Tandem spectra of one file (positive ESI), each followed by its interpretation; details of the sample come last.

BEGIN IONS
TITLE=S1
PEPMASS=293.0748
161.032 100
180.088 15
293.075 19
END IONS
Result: Neutral losses: C5H8O4 to 161.032. Ion formula probably C11H14N2NaO6+. Confidence 0.51. Collision energy 30.

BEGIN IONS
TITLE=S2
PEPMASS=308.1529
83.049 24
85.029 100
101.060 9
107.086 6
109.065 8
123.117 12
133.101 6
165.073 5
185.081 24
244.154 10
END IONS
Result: Ion formula probably C13H26NO5S+. Confidence 0.56. Collision energy 40.

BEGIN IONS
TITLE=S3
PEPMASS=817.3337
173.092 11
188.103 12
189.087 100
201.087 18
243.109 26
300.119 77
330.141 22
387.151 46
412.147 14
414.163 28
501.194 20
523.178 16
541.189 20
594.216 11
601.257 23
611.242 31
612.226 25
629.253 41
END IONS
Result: Fragments with one fitting formula: 173.092 C7H13N2O3+. Formula: undetermined. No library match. Collision energy 25.

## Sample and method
Study organism: Homo sapiens
Title: Recurrent unidentified spectra of human urine (consensus spectra)
